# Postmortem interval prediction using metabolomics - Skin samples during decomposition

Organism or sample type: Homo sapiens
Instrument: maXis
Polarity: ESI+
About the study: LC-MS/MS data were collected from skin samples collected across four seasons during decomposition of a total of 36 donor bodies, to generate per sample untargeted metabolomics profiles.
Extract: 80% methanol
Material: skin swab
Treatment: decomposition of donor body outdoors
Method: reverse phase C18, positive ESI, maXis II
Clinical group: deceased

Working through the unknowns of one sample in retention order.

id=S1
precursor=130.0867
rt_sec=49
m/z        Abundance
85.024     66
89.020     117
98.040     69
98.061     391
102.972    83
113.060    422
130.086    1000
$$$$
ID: Ion formula probably C6H12NO2+. Estimated probability 0.88.
Ranked candidates for C6H11NO2 [M+H]+: methyl 2-amino-1-methylcyclopropane-1-carboxylate, COC(=O)C1(C)CC1N, p=0.08; methyl 3-amino-2-methylidenebutanoate, C=C(C(=O)OC)C(C)N, p=0.05; methyl (1S)-2-amino-2-methylcyclopropane-1-carboxylate, COC(=O)C1CC1(C)N, p=0.04; not listed, p=0.83
Peak formulas, by exact mass: 98.061 C5H8NO+ (CH4O lost); 113.060 C6H9O2+ (NH3 lost); 130.086 C6H12NO2+ precursor

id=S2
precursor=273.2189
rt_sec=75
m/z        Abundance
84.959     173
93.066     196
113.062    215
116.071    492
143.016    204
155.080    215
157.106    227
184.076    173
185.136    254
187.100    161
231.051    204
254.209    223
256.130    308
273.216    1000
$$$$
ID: Small ions: 116.071 C5H10NO2+, 113.062 C6H9O2+.

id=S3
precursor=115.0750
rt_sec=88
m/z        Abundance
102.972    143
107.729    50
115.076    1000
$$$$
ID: Ion formula probably C6H11O2+. Possibly formed in the source.

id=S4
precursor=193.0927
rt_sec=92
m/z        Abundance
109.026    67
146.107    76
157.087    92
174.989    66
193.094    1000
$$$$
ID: Ion formula probably C8H14N2NaO2+. This ion alone may not settle the call.

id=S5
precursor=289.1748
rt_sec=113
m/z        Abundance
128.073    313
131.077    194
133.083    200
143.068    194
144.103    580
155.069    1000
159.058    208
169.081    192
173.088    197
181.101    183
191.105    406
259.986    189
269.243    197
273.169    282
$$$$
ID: Unknown.

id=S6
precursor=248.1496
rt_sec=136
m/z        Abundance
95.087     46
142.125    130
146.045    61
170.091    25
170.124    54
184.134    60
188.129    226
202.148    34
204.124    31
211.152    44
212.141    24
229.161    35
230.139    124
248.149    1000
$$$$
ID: Ion formula probably C11H22NO5+. Estimated probability 0.58.
Peak formulas, by exact mass: 95.087 C7H11+; 142.125 C8H16NO+; 146.045 C5H8NO4+; 184.134 C10H18NO2+ (CH2O2 + H2O lost); 188.129 C9H18NO3+ (C2H4O2 lost); 204.124 C9H18NO4+ (C2H4O lost); 230.139 C11H20NO4+ (H2O lost); 248.149 C11H22NO5+ precursor

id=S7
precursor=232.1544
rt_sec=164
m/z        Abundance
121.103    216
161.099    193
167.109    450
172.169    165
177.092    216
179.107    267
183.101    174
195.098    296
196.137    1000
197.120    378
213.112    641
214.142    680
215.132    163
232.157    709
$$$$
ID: Ion formula probably C11H22NO4+.

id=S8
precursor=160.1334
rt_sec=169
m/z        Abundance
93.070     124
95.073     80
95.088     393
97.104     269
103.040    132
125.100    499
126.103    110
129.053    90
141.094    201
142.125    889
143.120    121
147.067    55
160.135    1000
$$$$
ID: Ion formula C8H18NO2+; adduct and structure open.

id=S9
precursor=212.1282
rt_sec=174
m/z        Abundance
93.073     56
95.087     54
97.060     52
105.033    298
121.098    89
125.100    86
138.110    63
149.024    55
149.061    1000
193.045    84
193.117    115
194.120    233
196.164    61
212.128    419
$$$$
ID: Ion formula probably C11H18NO3+. Estimated probability 0.88.
Peak formulas, by exact mass: 95.087 C7H11+; 105.033 C7H5O+; 149.061 C9H9O2+ (C2H9NO lost); 212.128 C11H18NO3+ precursor

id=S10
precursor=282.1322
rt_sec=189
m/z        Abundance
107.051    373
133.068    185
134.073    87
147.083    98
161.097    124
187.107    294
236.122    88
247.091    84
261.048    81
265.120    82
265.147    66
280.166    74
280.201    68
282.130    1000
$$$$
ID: Unassigned.

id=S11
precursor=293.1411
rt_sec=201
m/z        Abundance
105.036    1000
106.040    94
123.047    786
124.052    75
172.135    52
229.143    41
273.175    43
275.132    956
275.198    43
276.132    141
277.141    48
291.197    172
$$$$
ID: Precursor loses H2O to 275.132. Candidate ion formulas, none certain: C13H25O5S+, score 0.32.

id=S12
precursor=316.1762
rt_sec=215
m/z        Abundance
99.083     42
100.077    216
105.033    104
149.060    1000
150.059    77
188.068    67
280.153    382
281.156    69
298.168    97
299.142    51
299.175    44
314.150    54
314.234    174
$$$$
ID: Ion formula probably C15H26NO6+. The call may need more than this one scan. Estimated probability 0.55.
Peak formulas, by exact mass: 100.077 C5H10NO+; 105.033 C7H5O+; 149.060 C9H9O2+; 280.153 C15H22NO4+ (2 H2O lost); 298.168 C15H24NO5+ (H2O lost)

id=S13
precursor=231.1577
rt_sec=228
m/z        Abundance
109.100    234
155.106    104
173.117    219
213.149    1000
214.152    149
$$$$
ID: Ion formula probably C12H23O4+. Estimated probability 0.83.
Peak formulas, by exact mass: 109.100 C8H13+; 155.106 C9H15O2+ (C3H8O2 lost); 173.117 C9H17O3+ (C3H6O lost); 213.149 C12H21O3+ (H2O lost)

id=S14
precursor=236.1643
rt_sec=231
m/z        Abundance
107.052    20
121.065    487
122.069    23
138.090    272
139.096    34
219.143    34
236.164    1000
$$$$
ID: Candidate ion formulas, none certain: C14H22NO2+, score 0.65. If right, neutral C14H21NO2, [M+H]+. If C14H22NO2+: assigned ions: 138.090 C8H12NO+, 121.065 C8H9O+. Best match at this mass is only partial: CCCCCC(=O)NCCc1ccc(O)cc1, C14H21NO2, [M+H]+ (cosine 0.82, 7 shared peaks).

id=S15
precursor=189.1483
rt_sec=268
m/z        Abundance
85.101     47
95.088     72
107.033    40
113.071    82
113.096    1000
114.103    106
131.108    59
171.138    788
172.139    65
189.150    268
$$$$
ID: Likely formula C10H20O3 ([M+H]+, ion C10H21O3+). Estimated probability 0.83.
Ranked candidates for C10H20O3 [M+H]+: 2-hydroxypropyl heptanoate, CCCCCCC(=O)OCC(C)O, p=0.09; 1-(2,2-dimethyl-1,3-dioxolan-4-yl)-3-methylbutan-1-ol, CC(C)CC(O)C1COC(C)(C)O1, p=0.05; CC1COC(CCCCCCO)O1 (in silico), p=0.04; not listed, p=0.82
Peak formulas, by exact mass: 85.101 C6H13+; 113.096 C7H13O+ (C3H8O2 lost); 131.108 C7H15O2+ (C3H6O lost); 171.138 C10H19O2+ (H2O lost); 189.150 C10H21O3+ precursor

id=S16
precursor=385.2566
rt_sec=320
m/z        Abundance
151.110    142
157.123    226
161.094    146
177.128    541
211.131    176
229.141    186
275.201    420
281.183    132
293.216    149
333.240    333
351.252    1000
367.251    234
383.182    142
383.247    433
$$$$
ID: Ion formula probably C21H37O6+.

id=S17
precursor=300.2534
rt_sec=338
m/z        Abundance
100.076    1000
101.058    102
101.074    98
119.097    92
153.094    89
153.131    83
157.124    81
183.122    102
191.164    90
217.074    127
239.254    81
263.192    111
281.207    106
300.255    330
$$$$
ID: Ion formula probably C17H34NO3+. Estimated probability 0.57.
Peak formulas, by exact mass: 100.076 C5H10NO+; 157.124 C9H17O2+; 191.164 C10H23O3+; 300.255 C17H34NO3+ precursor

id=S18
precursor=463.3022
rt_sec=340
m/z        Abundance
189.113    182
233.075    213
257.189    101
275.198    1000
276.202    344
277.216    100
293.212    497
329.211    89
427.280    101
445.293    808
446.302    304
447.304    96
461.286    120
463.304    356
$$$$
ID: Precursor loses H2O to 445.293, 2 H2O to 427.280.

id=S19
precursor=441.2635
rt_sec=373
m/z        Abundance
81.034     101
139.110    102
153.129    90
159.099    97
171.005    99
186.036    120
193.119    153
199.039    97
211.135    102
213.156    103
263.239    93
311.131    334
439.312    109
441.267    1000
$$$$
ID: Small ions: 153.129 C10H17O+.

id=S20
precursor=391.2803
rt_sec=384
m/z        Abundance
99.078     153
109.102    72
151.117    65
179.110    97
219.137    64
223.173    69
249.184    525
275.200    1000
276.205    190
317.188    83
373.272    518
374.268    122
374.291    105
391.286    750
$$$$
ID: Ion formula probably C24H39O4+. This scan alone may not settle the call. Estimated probability 0.72.
Peak formulas, by exact mass: 109.102 C8H13+; 219.137 C14H19O2+; 249.184 C16H25O2+; 275.200 C18H27O2+; 373.272 C24H37O3+ (H2O lost); 391.286 C24H39O4+ precursor

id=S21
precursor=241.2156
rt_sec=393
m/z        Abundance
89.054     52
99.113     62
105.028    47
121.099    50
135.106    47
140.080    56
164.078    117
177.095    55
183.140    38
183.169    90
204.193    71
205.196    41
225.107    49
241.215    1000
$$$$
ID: Ion formula C15H29O2+; adduct and structure open. This ion alone may not settle the call.

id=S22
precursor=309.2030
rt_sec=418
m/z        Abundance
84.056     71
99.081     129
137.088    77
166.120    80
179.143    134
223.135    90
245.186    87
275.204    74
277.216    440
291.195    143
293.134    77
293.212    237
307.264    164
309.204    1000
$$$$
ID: Ion formula probably C18H29O4+. This scan alone may not settle the call.

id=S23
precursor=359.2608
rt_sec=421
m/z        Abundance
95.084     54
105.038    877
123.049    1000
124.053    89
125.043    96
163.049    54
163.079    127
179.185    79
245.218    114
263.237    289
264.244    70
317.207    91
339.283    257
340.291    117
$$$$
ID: Candidate ion formulas, none certain: C20H39O3S+, score 0.19.

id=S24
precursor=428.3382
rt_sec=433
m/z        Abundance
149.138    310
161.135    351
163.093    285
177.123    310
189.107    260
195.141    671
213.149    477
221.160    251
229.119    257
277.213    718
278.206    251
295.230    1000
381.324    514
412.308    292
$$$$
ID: Ion formula probably C24H46NO5+. This ion alone may not settle the call. Much of the strong signal is not assigned to this ion.

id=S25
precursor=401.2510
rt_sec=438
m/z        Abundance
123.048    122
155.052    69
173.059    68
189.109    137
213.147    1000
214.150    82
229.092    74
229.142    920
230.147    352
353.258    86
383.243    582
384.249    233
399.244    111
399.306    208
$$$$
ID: Precursor loses H2O to 383.243.

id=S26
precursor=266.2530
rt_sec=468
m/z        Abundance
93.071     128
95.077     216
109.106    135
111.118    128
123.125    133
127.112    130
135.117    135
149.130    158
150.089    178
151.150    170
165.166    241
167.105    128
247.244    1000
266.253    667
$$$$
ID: No confident match or formula.

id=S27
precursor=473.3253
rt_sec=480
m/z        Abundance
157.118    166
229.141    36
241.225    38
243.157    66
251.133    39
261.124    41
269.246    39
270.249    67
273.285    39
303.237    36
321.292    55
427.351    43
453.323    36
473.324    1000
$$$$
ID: Precursor loses HF to 453.323, C8H13NO5 to 270.249.

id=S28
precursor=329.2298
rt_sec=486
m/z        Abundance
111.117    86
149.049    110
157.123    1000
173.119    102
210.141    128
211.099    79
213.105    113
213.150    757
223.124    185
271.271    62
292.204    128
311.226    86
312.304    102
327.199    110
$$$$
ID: Small ions: 111.117 C8H15+. Candidate ion formulas, none certain: C18H33O5+, score 0.29.

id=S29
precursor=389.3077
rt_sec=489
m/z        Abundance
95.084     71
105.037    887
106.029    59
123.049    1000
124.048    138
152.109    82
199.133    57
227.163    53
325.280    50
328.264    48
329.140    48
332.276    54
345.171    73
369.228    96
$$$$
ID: Small ions: 152.109 C9H14NO+. Candidate ion formulas, none certain: C22H45O3S+, score 0.20.
